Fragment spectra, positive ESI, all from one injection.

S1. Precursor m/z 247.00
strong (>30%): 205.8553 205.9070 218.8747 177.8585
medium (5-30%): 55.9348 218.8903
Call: Likely inorganic or metal-containing ion. tR 19.4 min.

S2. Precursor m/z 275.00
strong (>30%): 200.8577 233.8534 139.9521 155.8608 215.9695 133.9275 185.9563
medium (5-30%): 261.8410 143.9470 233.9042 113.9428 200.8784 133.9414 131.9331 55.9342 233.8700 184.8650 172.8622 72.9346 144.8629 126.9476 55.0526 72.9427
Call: Likely inorganic or metal-containing ion. A better scan would help confirm this. tR 19.4 min.

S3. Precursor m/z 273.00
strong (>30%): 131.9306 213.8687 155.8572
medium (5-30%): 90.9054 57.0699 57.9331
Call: Likely inorganic or metal-containing ion. A better scan would help confirm this. tR 19.4 min.

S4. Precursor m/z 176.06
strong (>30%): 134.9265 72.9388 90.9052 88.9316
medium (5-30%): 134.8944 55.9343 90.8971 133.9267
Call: Likely inorganic or metal-containing ion. A better scan would help confirm this. tR 19.4 min.

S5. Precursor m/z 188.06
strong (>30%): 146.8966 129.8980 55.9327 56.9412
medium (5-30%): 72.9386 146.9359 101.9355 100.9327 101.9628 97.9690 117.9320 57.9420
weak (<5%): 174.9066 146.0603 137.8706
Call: Likely inorganic or metal-containing ion. tR 19.4 min.

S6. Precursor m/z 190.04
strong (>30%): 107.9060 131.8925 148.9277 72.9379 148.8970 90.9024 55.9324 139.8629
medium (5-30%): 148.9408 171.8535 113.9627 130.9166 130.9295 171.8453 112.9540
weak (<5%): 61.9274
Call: Likely inorganic or metal-containing ion. tR 19.4 min.

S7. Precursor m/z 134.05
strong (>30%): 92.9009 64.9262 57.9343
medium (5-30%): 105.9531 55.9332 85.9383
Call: Likely inorganic or metal-containing ion. tR 19.4 min.

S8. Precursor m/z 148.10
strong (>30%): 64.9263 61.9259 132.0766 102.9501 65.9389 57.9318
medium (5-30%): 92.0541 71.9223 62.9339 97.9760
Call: Likely inorganic or metal-containing ion. A better scan would help confirm this. tR 19.4 min.

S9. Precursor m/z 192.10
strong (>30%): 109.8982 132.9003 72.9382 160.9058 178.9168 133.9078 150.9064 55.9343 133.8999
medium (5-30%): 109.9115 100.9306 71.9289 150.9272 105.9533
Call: Likely inorganic or metal-containing ion. A better scan would help confirm this. tR 19.4 min.

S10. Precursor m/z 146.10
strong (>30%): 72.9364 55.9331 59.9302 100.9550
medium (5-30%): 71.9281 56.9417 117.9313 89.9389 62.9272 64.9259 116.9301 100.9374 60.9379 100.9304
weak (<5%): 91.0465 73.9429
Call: Likely inorganic or metal-containing ion. tR 19.4 min.

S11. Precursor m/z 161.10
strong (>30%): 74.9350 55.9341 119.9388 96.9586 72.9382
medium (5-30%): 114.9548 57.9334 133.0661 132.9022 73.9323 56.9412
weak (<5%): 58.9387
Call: Likely inorganic or metal-containing ion. tR 19.4 min.

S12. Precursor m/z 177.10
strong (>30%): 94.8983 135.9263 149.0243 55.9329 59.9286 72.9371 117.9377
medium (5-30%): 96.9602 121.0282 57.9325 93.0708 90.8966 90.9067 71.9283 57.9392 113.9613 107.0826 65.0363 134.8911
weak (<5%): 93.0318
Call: Likely inorganic or metal-containing ion. A better scan would help confirm this. tR 19.4 min.

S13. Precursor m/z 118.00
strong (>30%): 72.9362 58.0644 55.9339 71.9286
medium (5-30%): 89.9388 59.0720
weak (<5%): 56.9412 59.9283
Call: Likely inorganic or metal-containing ion. tR 19.4 min.

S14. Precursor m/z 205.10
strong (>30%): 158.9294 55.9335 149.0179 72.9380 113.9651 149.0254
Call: Likely inorganic or metal-containing ion. A better scan would help confirm this. tR 19.4 min.

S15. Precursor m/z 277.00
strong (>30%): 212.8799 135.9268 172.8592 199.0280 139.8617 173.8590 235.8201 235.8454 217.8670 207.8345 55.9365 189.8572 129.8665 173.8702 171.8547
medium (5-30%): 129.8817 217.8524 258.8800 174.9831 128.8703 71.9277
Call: Likely inorganic or metal-containing ion. A better scan would help confirm this. tR 19.4 min.

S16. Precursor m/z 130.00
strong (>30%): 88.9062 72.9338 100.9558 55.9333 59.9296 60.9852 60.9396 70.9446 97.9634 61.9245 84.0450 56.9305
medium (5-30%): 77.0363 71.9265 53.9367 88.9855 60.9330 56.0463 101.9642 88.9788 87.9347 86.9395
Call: Likely inorganic or metal-containing ion. A better scan would help confirm this. tR 19.4 min.

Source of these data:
Organism or sample type: Mus musculus
Acquired on: ABI Sciex 5600 TripleTOF
Preparation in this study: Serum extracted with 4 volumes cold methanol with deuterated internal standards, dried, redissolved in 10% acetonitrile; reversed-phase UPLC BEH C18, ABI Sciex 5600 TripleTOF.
Treatment: none (chow diet)
Genotype: wild type
Material: serum
Run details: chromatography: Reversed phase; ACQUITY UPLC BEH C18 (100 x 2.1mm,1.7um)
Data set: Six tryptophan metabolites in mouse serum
